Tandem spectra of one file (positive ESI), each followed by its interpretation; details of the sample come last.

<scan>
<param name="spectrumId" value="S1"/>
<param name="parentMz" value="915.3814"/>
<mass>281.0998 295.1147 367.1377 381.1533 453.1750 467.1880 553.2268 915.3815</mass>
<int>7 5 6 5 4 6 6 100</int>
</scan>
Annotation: Likely formula C41H64O21 ([M+Na]+, ion C41H64NaO21+). RT = 11.4 min.
Peak formulas, by exact mass: 295.1147 = C13H20NaO6+; 915.3815 = precursor

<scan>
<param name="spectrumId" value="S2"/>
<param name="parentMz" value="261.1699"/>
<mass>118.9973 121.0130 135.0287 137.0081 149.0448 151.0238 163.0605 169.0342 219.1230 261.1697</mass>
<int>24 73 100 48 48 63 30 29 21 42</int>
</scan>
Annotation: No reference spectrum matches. No formula scored well. Losses from the precursor: C3H6 to 219.1230. RT = 12.0 min

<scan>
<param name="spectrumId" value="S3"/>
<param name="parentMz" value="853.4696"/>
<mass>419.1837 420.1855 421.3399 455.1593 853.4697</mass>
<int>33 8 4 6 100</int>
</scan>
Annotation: Ion formula probably C46H70NaO13+. Another ion of the same compound would help confirm this. RT = 12.3 min

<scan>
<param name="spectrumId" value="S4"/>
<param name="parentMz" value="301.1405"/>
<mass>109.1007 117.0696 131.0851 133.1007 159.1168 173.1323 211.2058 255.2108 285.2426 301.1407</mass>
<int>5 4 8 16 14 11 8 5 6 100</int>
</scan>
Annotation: Likely formula C16H22O4 ([M+Na]+, ion C16H22NaO4+). RT = 13.0 min.
Peak formulas, by exact mass: 109.1007 = C8H13+; 117.0696 = C9H9+; 131.0851 = C10H11+; 133.1007 = C10H13+; 159.1168 = C12H15+; 173.1323 = C13H17+; 301.1407 = precursor

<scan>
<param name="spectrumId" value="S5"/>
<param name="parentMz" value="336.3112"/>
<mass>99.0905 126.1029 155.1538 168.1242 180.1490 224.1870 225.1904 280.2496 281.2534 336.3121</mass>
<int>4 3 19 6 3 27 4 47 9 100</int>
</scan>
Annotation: [M+H]+ of C19H37N5; best candidate, uncertain: 2-N,2-N,4-N,4-N-tetrabutyl-1,3,5-triazine-2,4-diamine, CCCCN(CCCC)c1ncnc(N(CCCC)CCCC)n1. RT = 13.4 min.
Peak formulas, by exact mass: 99.0905 = C5H11N2+; 126.1029 = C6H12N3+; 155.1538 = C9H19N2+; 168.1242 = C7H14N5+; 180.1490 = C10H18N3+; 224.1870 = C11H22N5+; 280.2496 = C15H30N5+ (C4H8 lost); 336.3121 = precursor
Chance of each structure for C19H37N5 [M+H]+: 2-N,2-N,4-N,4-N-tetrabutyl-1,3,5-triazine-2,4-diamine, CCCCN(CCCC)c1ncnc(N(CCCC)CCCC)n1, p=60%; CC(C)CN(CC(C)C)c1ncnc(N(CC(C)C)CC(C)C)n1 (in silico), p=3%; something else, p=37%

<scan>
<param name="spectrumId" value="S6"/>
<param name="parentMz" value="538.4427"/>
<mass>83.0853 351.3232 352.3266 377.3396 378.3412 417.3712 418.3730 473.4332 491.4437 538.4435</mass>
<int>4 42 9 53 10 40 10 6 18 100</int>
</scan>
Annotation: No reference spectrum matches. Candidate ion formulas, none certain: C32H60NO5+ (72% of fragment height). Fragments with one fitting formula: 83.0853 C6H11+. RT = 13.9 min

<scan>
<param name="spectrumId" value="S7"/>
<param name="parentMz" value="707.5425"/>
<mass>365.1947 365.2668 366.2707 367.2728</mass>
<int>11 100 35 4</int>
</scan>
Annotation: Ion formula probably C40H76NaO8+. RT = 14.3 min

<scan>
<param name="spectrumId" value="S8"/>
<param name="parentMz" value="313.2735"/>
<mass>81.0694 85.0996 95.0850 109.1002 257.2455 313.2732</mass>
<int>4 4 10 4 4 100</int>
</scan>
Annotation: Composition C19H37O3+; not identified further. RT = 14.3 min.
Peak formulas, by exact mass: 81.0694 = C6H9+; 95.0850 = C7H11+; 109.1002 = C8H13+; 257.2455 = C16H33O2+ (C3H4O lost); 313.2732 = precursor

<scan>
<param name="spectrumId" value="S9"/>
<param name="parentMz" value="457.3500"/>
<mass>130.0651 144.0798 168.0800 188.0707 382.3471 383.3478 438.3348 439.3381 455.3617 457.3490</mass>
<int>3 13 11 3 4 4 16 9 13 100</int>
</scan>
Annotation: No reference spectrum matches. No formula scored well. Losses from the precursor: H2O to 439.3381, C2H2O3 to 383.3478. Fragments with one fitting formula: 130.0651 C9H8N+. RT = 14.6 min

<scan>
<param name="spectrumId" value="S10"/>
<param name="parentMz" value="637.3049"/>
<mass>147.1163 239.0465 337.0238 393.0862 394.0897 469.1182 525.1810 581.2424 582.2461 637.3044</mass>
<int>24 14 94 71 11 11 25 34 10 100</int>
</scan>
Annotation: Ion formula probably C33H51O8P2+. RT = 15.7 min.
Peak formulas, by exact mass: 147.1163 = C11H15+; 239.0465 = C11H12O4P+; 393.0862 = C15H23O8P2+; 469.1182 = C21H27O8P2+; 525.1810 = C25H35O8P2+; 581.2424 = C29H43O8P2+ (C4H8 lost); 637.3044 = precursor
Chance of each structure for C33H50O8P2 [M+H]+: CC(C)(C)c1ccc(OP2(=O)OCC3(CO2)COP(=O)(Oc2ccc(C(C)(C)C)cc2C(C)(C)C)OC3)c(C(C)(C)C)c1, p=47%; something else, p=53%

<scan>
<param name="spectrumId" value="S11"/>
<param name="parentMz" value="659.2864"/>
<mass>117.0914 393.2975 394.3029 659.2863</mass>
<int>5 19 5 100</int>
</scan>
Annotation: [M+Na]+ of C33H50O8P2; best candidate, uncertain: CC(C)(C)c1ccc(OP2(=O)OCC3(CO2)COP(=O)(Oc2ccc(C(C)(C)C)cc2C(C)(C)C)OC3)c(C(C)(C)C)c1. Another ion of the same compound would help confirm this. RT = 15.8 min.
Peak formulas, by exact mass: 117.0914 = C6H13O2+; 659.2863 = precursor

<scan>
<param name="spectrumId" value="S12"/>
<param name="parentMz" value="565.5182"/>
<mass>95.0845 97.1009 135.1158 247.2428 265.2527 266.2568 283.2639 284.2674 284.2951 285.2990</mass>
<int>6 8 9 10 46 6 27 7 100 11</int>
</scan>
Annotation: Composition C36H69O4+; not identified further. Much of the strong signal is not assigned to this ion. RT = 16.1 min

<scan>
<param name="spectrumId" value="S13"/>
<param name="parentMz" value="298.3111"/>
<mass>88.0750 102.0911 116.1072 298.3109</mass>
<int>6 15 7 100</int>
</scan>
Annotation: Likely formula C19H39NO ([M+H]+, ion C19H40NO+). This scan alone may not settle the call. RT = 16.6 min.
Peak formulas, by exact mass: 88.0750 = C4H10NO+; 102.0911 = C5H12NO+; 116.1072 = C6H14NO+; 298.3109 = precursor

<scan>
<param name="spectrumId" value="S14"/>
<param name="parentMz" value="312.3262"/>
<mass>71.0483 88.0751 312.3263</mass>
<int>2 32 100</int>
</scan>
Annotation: Likely formula C20H41NO ([M+H]+, ion C20H42NO+). RT = 16.9 min.
Peak formulas, by exact mass: 71.0483 = C4H7O+; 88.0751 = C4H10NO+; 312.3263 = precursor
Chance of each structure for C20H41NO [M+H]+: N-hexadecylbutanamide, CCCCCCCCCCCCCCCCNC(=O)CCC, p=21%; N-hexadecyl-2-methylpropanamide, CCCCCCCCCCCCCCCCNC(=O)C(C)C, p=3%; something else, p=76%

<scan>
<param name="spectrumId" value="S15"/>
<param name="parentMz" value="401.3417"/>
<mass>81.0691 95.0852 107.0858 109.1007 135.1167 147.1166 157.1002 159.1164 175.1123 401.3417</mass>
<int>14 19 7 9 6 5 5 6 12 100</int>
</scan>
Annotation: [M+H]+ of C27H44O2; best candidate, uncertain: 7-Oxocholesterol, CC(C)CCCC(C)C1CCC2C3C(=O)C=C4CC(O)CCC4(C)C3CCC12C. Likely class: Steroids and steroid derivatives. RT = 16.9 min.
Peak formulas, by exact mass: 81.0691 = C6H9+; 95.0852 = C7H11+; 107.0858 = C8H11+; 109.1007 = C8H13+; 135.1167 = C10H15+; 147.1166 = C11H15+; 157.1002 = C12H13+; 159.1164 = C12H15+; 175.1123 = C12H15O+; 401.3417 = precursor
Chance of each structure for C27H44O2 [M+H]+: 7-Oxocholesterol, CC(C)CCCC(C)C1CCC2C3C(=O)C=C4CC(O)CCC4(C)C3CCC12C, p=59%; something else, p=41%

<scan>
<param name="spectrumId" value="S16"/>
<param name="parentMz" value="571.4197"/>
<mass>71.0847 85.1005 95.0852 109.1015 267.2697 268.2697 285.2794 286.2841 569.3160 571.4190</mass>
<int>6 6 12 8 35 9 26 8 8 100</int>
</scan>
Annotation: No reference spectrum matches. No formula scored well. Fragments with one fitting formula: 109.1015 C8H13+, 95.0852 C7H11+, 85.1005 C6H13+, 71.0847 C5H11+. RT = 17.2 min

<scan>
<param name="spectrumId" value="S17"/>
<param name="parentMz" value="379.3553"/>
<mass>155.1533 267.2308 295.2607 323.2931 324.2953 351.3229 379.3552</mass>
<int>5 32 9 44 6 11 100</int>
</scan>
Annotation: Likely formula C21H42N6 ([M+H]+, ion C21H43N6+). RT = 17.3 min.
Peak formulas, by exact mass: 155.1533 = C9H19N2+; 295.2607 = C15H31N6+ (C6H12 lost); 323.2931 = C17H35N6+ (C4H8 lost); 351.3229 = C19H39N6+ (C2H4 lost); 379.3552 = precursor
Chance of each structure for C21H42N6 [M+H]+: CCCCN(CC)c1nc(N(CC)CC)nc(N(CCCC)CCCC)n1 (in silico), p=17%; CCCCN(CCCC)c1nc(N(CC)CC)nc(N(CCC)CCC)n1, p=7%; something else, p=76%

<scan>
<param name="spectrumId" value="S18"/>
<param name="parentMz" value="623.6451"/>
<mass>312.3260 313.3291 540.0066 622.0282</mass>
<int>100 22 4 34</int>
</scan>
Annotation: Ion formula probably C40H83N2O2+. RT = 17.6 min.
Peak formulas, by exact mass: 312.3260 = C20H42NO+

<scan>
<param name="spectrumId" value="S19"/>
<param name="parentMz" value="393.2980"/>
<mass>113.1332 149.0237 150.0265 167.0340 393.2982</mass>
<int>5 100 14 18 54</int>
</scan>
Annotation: Likely formula C22H42O4 ([M+Na]+, ion C22H42NaO4+). RT = 17.8 min

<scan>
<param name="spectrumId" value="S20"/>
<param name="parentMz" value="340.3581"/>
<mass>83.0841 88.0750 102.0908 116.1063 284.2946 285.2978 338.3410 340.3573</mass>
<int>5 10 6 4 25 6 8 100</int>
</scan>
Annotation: Likely formula C22H45NO ([M+H]+, ion C22H46NO+). Likely class: Fatty Acyls. RT = 18.1 min.
Peak formulas, by exact mass: 88.0750 = C4H10NO+; 102.0908 = C5H12NO+; 116.1063 = C6H14NO+; 284.2946 = C18H38NO+ (C4H8 lost); 340.3573 = precursor
Chance of each structure for C22H45NO [M+H]+: N-butyloctadecanamide, CCCCCCCCCCCCCCCCCC(=O)NCCCC, p=23%; something else, p=77%

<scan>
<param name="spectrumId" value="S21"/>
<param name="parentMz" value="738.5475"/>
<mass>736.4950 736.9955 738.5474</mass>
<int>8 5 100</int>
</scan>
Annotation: Composition C40H77NNaO9+; not identified further. Another ion of the same compound would help confirm this. RT = 18.7 min

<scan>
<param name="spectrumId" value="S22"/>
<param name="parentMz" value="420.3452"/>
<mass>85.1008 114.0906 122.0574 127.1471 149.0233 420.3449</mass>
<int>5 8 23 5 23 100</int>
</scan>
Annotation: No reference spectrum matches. No formula scored well. Fragments with one fitting formula: 127.1471 C9H19+, 85.1008 C6H13+. RT = 18.8 min

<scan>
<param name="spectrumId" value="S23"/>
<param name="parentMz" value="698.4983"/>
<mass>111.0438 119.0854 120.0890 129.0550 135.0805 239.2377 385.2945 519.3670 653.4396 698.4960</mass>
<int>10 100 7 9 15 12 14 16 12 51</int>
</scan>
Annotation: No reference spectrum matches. Candidate ion formulas, none certain: C42H68NO7+ (92% of fragment height). Top candidate: [M+H]+ of C42H67NO7. Assuming C42H68NO7+: fragment formulas: 653.4396 C40H61O7+, 519.3670 C31H51O6+, 385.2945 C22H41O5+, 239.2377 C16H31O+, 135.0805 C9H11O+, 129.0550 C6H9O3+, 119.0854 C9H11+, 111.0438 C6H7O2+. Losses from the precursor: C2H7N to 653.4396. RT = 19.1 min

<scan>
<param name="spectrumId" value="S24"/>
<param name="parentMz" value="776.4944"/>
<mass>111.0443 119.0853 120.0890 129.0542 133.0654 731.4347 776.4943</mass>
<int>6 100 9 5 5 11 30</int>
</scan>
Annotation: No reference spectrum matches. No formula scored well. Losses from the precursor: C2H7N to 731.4347. Fragments with one fitting formula: 119.0853 C9H11+, 111.0443 C6H7O2+. RT = 19.2 min

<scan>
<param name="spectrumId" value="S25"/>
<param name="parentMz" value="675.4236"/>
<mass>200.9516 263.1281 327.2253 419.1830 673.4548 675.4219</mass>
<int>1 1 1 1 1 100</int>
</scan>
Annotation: Ion formula probably C40H60NaO7+. Another ion of the same compound would help confirm this. RT = 19.3 min

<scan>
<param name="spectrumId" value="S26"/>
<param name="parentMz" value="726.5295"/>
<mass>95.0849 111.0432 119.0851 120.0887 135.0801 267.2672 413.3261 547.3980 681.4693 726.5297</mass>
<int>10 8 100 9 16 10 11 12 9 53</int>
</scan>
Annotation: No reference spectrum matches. Candidate ion formulas, none certain: C44H72NO7+ (95% of fragment height). Top candidate: [M+H]+ of C44H71NO7. Assuming C44H72NO7+: fragment formulas: 681.4693 C42H65O7+, 547.3980 C33H55O6+, 413.3261 C24H45O5+, 267.2672 C18H35O+, 135.0801 C9H11O+, 119.0851 C9H11+, 111.0432 C6H7O2+, 95.0849 C7H11+. RT = 19.9 min

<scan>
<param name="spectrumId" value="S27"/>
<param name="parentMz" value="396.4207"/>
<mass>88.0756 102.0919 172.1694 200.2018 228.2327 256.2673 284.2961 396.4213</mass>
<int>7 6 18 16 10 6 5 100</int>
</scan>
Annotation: [M+H]+ of C26H53NO; a weak lead is N-octyloctadecanamide, CCCCCCCCCCCCCCCCCC(=O)NCCCCCCCC or something close to it. Likely class: Fatty Acyls. RT = 19.9 min.
Peak formulas, by exact mass: 88.0756 = C4H10NO+; 102.0919 = C5H12NO+; 172.1694 = C10H22NO+; 200.2018 = C12H26NO+; 228.2327 = C14H30NO+; 284.2961 = C18H38NO+; 396.4213 = precursor
Chance of each structure for C26H53NO [M+H]+: N-octyloctadecanamide, CCCCCCCCCCCCCCCCCC(=O)NCCCCCCCC, p=13%; N-hexadecyldecanamide, CCCCCCCCCCCCCCCCNC(=O)CCCCCCCCC, p=12%; 16-methyl-N-octylheptadecanamide, CCCCCCCCNC(=O)CCCCCCCCCCCCCCC(C)C, p=7%; N,N-dioctyldecanamide, CCCCCCCCCC(=O)N(CCCCCCCC)CCCCCCCC, p=4%; something else, p=64%

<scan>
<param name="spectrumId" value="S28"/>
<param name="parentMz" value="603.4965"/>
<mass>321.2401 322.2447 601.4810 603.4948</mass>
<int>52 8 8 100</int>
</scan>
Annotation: Likely formula C36H68O5 ([M+Na]+, ion C36H68NaO5+). RT = 20.4 min.
Chance of each structure for C36H68O5 [M+Na]+: 12-[(Z,12R)-12-hydroxyoctadec-9-enoyl]oxyoctadecanoic acid, CCCCCCC(O)CC=CCCCCCCCC(=O)OC(CCCCCC)CCCCCCCCCCC(=O)O, p=25%; [(Z,12R)-12-hydroxyoctadec-9-enoyl] 12-hydroxyoctadecanoate, CCCCCCC(O)CC=CCCCCCCCC(=O)OC(=O)CCCCCCCCCCC(O)CCCCCC, p=7%; something else, p=68%

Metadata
Species: Burkholderia cenocepacia
Mass spectrometer: impact II
Preparation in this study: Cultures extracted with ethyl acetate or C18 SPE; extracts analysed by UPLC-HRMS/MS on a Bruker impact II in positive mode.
This injection: genotype: wild type; method: positive mode, impact II; medium: synthetic CF sputum medium (SCFM2); strain: J2315
Project: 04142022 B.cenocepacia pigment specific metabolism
